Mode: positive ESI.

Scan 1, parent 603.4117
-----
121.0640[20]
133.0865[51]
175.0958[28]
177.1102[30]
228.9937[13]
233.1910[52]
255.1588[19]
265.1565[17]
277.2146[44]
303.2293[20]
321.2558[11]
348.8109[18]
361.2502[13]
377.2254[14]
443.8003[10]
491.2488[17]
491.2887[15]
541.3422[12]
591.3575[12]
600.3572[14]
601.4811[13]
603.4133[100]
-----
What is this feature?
Tentative composition C32H59O10+. This scan alone may not settle the call. (p = 0.82). Elutes at 11.5 min.
Structure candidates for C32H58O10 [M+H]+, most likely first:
  Igepal CA, CC(C)(C)CC(C)(C)c1ccc(OCCOCCOCCOCCOCCOCCOCCOCCOCCO)cc1 (0.27)
  CCCCCCCCc1ccc(OCCOCCOCCOCCOCCOCCOCCOCCOCCO)cc1 (0.09)
  CC(C)CCCCCc1ccc(OCCOCCOCCOCCOCCOCCOCCOCCOCCO)cc1 (0.04)
  CCCCCCCCc1ccccc1OCCOCCOCCOCCOCCOCCOCCOCCOCCO (0.03)
  other (0.57)
Assigned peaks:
  121.0640: C8H9O+
  175.0958: C8H15O4+
  255.1588: C14H23O4+
  265.1565: C19H21O+
  277.2146: C18H29O2+
  303.2293: C20H31O2+
  321.2558: C24H33+
  603.4133: precursor

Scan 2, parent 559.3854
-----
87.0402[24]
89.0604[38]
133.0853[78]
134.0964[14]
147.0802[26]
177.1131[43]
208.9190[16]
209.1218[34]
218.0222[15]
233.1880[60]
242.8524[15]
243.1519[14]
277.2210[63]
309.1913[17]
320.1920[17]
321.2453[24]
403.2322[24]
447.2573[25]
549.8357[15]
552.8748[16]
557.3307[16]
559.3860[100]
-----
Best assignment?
Tentative composition C30H55O9+. This scan alone may not settle the call. Elutes at 11.5 min.

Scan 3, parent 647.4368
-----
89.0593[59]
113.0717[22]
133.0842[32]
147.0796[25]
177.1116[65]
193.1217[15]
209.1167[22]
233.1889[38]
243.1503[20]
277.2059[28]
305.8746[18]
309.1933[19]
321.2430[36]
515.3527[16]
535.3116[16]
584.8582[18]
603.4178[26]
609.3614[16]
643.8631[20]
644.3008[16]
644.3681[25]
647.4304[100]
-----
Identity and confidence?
Tentative composition C34H63O11+. Elutes at 11.5 min.

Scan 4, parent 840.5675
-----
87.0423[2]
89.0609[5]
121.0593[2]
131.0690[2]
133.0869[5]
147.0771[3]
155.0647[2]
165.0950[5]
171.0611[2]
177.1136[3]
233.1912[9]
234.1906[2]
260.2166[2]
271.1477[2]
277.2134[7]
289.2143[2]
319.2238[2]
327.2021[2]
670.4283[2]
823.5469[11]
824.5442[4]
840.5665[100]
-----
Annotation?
Ion formula C42H82NO15+; adduct and structure open. This scan alone may not settle the call. (p = 0.92). Elutes at 11.6 min.
Assigned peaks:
  87.0423: C4H7O2+
  89.0609: C4H9O2+
  131.0690: C6H11O3+
  271.1477: C21H19+
  277.2134: C18H29O2+
  289.2143: C19H29O2+
  319.2238: C20H31O3+
  327.2021: C14H31O8+
  670.4283: C32H64NO13+
  840.5665: precursor

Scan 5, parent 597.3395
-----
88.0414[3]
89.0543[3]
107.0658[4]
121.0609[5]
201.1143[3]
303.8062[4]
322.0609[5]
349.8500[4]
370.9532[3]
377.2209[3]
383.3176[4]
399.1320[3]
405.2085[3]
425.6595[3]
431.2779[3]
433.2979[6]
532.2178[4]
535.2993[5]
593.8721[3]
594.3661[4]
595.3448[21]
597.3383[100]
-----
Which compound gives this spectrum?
Tentative composition C30H54KO9+. Another ion of the same compound would help confirm this. Elutes at 11.6 min.

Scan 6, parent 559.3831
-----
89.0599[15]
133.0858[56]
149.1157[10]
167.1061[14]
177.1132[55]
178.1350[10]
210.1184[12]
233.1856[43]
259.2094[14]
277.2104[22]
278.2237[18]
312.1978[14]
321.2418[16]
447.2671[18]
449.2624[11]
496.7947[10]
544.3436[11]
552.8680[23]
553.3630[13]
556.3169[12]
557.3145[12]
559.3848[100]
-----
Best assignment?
Tentative composition C30H55O9+. Elutes at 11.6 min.

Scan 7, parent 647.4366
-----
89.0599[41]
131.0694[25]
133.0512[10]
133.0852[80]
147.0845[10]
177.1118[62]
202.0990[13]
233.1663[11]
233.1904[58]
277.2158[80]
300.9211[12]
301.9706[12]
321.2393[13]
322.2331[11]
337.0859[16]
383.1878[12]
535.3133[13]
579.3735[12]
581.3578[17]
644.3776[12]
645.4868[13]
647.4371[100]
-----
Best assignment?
Tentative composition C34H63O11+. (p = 0.59). Elutes at 11.6 min.
Structure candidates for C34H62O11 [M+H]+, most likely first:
  CC(C)(C)c1ccc(OCCOCCOCCOCCOCCOCCOCCOCCOCCOCCO)c(C(C)(C)C)c1 (0.18)
  Oxtoxynol-10, CC(C)(C)CC(C)(C)c1ccc(OCCOCCOCCOCCOCCOCCOCCOCCOCCOCCO)cc1 (0.12)
  CCCCCCCCc1ccc(OCCOCCOCCOCCOCCOCCOCCOCCOCCOCCO)cc1 (0.06)
  CC(C)CCCCCc1ccc(OCCOCCOCCOCCOCCOCCOCCOCCOCCOCCO)cc1 (0.04)
  CCCCCCCCc1ccc(C(O)COCCOCCOCCOCCOCCOCCOCCOCCOCCO)cc1 (0.04)
  other (0.56)
Assigned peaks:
  89.0599: C4H9O2+
  131.0694: C6H11O3+
  277.2158: C18H29O2+
  321.2393: C20H33O3+
  383.1878: C16H31O10+
  535.3133: C26H47O11+
  579.3735: C29H55O11+ (loss of C5H8)
  647.4371: precursor

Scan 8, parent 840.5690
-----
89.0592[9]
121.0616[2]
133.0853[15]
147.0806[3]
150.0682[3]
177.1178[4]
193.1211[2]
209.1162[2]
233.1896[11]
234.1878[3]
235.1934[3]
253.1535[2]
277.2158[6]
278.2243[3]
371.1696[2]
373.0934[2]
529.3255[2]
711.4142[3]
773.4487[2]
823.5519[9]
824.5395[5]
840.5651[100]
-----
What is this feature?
Ion formula C42H82NO15+; adduct and structure open. This scan alone may not settle the call. (p = 0.92). Elutes at 11.6 min.
Assigned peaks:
  89.0592: C4H9O2+
  147.0806: C10H11O+
  193.1211: C12H17O2+
  209.1162: C12H17O3+
  277.2158: C18H29O2+
  371.1696: C18H27O8+
  711.4142: C34H63O15+
  824.5395: C41H78NO15+ (loss of CH4)
  840.5651: precursor

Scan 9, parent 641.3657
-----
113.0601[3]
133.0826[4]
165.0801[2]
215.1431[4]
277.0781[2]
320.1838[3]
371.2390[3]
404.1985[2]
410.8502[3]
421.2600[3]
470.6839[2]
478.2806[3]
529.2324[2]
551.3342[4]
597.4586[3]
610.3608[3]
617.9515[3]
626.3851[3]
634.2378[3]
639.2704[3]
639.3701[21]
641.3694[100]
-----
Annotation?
Ion formula C32H58KO10+; adduct and structure open. Another ion of the same compound would help confirm this. Elutes at 11.6 min.

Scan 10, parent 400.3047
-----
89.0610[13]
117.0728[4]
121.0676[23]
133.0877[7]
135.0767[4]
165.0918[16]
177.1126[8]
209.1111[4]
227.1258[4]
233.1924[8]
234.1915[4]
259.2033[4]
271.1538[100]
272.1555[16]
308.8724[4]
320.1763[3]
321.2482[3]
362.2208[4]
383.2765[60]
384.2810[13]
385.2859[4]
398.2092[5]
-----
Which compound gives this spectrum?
Ion formula C22H42NO5+; adduct and structure open. This scan alone may not settle the call. (p = 0.93). Elutes at 11.6 min.
Assigned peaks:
  271.1538: C14H23O5+
  383.2765: C22H39O5+ (loss of NH3)

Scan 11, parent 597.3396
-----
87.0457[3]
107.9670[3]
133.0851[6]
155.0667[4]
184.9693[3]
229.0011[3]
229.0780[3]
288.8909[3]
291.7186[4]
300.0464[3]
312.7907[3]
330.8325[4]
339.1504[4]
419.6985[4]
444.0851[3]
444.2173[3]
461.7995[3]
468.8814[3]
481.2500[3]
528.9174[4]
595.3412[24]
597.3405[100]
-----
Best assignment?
Tentative composition C30H54KO9+. Another ion of the same compound would help confirm this. Elutes at 11.6 min.

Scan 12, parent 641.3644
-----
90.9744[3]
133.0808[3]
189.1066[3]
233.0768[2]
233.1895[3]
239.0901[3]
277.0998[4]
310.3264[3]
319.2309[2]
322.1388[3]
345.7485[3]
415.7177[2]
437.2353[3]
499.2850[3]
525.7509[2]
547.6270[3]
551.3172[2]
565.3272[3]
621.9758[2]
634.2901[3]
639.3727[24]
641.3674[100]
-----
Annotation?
Ion formula C32H58KO10+; adduct and structure open. Another ion of the same compound would help confirm this. Elutes at 11.6 min.

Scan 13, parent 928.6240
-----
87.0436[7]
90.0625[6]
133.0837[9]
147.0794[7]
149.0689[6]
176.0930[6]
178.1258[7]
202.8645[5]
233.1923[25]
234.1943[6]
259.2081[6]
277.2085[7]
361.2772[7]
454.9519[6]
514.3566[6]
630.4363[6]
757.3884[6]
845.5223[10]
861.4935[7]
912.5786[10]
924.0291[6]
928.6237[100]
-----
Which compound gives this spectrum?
Low-mass fragments fit 87.0436 C4H7O2+. Elutes at 11.6 min.

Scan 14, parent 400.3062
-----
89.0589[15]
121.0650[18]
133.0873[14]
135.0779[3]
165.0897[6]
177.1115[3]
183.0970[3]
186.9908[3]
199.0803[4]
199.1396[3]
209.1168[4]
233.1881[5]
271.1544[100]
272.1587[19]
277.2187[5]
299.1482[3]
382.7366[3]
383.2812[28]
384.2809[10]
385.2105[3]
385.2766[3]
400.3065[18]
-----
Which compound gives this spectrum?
Tentatively Triton X-45(n=4), CC(C)(C)CC(C)(C)c1ccc(OCCOCCOCCOCCO)cc1 (C22H38O5, [M+NH4]+). Class: Benzene and substituted derivatives. (p = 0.65). Elutes at 11.6 min.
Structure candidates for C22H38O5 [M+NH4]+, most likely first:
  Triton X-45(n=4), CC(C)(C)CC(C)(C)c1ccc(OCCOCCOCCOCCO)cc1 (0.65)
  CCCCCC(C)(C)c1ccc(OCCOCCOCCOCCO)cc1 (0.03)
  other (0.32)
Assigned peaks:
  121.0650: C8H9O+
  209.1168: C12H17O3+
  271.1544: C14H23O5+
  383.2812: C22H39O5+ (loss of NH3)
  400.3065: precursor

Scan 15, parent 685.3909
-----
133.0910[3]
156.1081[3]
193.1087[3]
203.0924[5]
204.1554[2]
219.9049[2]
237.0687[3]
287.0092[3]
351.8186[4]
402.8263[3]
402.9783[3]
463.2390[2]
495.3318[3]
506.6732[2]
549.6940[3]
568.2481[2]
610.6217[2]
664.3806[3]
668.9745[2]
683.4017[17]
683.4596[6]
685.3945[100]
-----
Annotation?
Tentative composition C34H62KO11+. Another ion of the same compound would help confirm this. Elutes at 11.6 min.

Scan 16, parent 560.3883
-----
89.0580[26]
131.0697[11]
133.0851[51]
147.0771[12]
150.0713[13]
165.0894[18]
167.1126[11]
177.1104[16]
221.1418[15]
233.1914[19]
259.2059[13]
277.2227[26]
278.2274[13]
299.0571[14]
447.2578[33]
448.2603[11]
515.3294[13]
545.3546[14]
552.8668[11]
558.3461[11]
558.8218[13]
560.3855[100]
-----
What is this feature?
Tentative composition C30H55O9+. The selected precursor is its M+1 isotope peak. Elutes at 11.6 min.

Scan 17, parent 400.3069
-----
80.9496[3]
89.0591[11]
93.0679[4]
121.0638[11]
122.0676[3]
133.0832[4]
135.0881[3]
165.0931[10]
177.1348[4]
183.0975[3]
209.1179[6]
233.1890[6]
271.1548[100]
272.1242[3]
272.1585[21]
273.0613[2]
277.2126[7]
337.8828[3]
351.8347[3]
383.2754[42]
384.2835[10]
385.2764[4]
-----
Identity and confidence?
Tentatively Triton X-45(n=4), CC(C)(C)CC(C)(C)c1ccc(OCCOCCOCCOCCO)cc1 (C22H38O5, [M+NH4]+). Class: Benzene and substituted derivatives. (p = 0.66). Elutes at 11.7 min.
Structure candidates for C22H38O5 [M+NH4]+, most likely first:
  Triton X-45(n=4), CC(C)(C)CC(C)(C)c1ccc(OCCOCCOCCOCCO)cc1 (0.66)
  CCCCCC(C)(C)c1ccc(OCCOCCOCCOCCO)cc1 (0.03)
  other (0.31)
Assigned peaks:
  121.0638: C8H9O+
  209.1179: C12H17O3+
  271.1548: C14H23O5+
  383.2754: C22H39O5+ (loss of NH3)

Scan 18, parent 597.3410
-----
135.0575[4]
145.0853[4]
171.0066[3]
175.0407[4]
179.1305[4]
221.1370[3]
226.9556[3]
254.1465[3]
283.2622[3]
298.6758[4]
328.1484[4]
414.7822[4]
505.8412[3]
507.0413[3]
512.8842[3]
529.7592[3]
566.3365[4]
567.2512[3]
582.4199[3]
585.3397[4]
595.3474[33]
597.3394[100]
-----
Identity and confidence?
Ion formula C30H54KO9+; adduct and structure open. Another ion of the same compound would help confirm this. Elutes at 11.7 min.

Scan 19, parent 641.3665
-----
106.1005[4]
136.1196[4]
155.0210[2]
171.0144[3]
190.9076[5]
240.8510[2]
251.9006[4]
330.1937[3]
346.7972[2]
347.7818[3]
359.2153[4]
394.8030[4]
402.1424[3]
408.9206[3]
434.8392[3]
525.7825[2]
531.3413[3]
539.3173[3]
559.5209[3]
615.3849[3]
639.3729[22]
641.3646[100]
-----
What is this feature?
Ion formula C32H58KO10+; adduct and structure open. Another ion of the same compound would help confirm this. Elutes at 11.7 min.

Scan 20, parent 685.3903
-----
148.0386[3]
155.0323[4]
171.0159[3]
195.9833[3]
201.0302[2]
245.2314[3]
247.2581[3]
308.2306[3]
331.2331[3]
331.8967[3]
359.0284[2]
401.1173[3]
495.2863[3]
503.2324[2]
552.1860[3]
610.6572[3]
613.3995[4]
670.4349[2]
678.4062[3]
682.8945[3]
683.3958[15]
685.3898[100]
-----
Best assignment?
Tentative composition C34H62KO11+. Another ion of the same compound would help confirm this. Elutes at 11.7 min.

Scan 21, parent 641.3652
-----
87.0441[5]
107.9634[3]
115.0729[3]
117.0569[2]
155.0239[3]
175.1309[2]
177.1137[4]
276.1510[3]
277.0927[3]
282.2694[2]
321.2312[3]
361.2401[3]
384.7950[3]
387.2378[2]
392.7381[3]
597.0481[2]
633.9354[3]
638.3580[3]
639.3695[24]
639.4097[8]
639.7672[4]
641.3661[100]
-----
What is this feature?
Ion formula C32H58KO10+; adduct and structure open. Another ion of the same compound would help confirm this. Elutes at 11.7 min.

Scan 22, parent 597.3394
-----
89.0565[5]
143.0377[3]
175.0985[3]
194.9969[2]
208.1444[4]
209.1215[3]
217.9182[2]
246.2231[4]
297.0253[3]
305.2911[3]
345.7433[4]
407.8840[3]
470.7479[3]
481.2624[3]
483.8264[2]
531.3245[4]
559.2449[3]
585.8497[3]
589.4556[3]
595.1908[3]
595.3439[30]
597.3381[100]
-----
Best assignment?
Ion formula C30H54KO9+; adduct and structure open. Another ion of the same compound would help confirm this. Elutes at 11.7 min.

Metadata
Instrument: maXis 4G
Run type: blank
Data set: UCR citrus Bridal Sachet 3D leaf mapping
Tags: citrus, orange, HLB, greening, leaf
